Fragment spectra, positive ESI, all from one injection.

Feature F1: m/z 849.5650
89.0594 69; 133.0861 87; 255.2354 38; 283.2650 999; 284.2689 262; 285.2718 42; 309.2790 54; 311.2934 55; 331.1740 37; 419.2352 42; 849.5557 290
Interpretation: By mass alone: 133.0861 C6H13O3+, 89.0594 C4H9O2+. No formula scored well. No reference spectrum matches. Elutes at 11.0 min.

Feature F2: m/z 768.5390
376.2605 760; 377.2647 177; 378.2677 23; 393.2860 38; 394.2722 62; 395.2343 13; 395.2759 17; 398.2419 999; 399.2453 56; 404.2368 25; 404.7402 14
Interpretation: Tentatively CC(C)(C)C(=O)Nc1cc(NC(=O)C(C)(C)C)cc(NC(=O)C(C)(C)C)c1 (C21H33N3O3, [2M+NH4]+). Another ion of the same compound would help confirm this. Elutes at 5.6 min.

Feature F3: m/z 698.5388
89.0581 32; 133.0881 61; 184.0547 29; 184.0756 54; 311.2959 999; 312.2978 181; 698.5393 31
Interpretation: [M+NH4]+ of C36H72O11; a weak lead is CCCCCCCCCCCCCCCCCC(=O)OCCOCCOCCOCCOCCOCCOCCOCCOCCO or something close to it. Class: Fatty Acyls. Elutes at 8.9 min.
Assigned peaks: 184.0756 C12H10NO+; 311.2959 C20H39O2+; 698.5393 precursor
Chance of each structure for C36H72O11 [M+NH4]+: CCCCCCCCCCCCCCCCCC(=O)OCCOCCOCCOCCOCCOCCOCCOCCOCCO (0.69); other (0.31)

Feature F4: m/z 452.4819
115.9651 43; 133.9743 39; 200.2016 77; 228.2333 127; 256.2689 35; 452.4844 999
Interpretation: Ion formula probably C30H62NO+. Elutes at 11.5 min.
Assigned peaks: 200.2016 C12H26NO+; 228.2333 C14H30NO+; 452.4844 precursor
Chance of each structure for C30H61NO [M+H]+: N-hexadecyltetradecanamide, CCCCCCCCCCCCCCCCNC(=O)CCCCCCCCCCCCC (0.33); N-octadecyldodecanamide, CCCCCCCCCCCCCCCCCCNC(=O)CCCCCCCCCCC (0.05); 2-decyl-3-methylnonadecanamide, CCCCCCCCCCCCCCCCC(C)C(CCCCCCCCCC)C(N)=O (0.03); other (0.59)

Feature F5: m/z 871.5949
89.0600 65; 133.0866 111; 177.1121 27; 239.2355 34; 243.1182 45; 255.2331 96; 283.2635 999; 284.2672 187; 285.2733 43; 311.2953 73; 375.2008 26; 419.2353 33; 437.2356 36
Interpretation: By mass alone: 133.0866 C6H13O3+, 89.0600 C4H9O2+. No formula scored well. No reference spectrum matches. Elutes at 10.9 min.

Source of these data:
Organism: Leptospira
Mass spectrometer: maXis
Run details: medium: minimal medium; method: C18 LC-MS/MS positive mode, maXis; strain: Paris
Project: Leptospira-media-test
Tags: Leptospira media
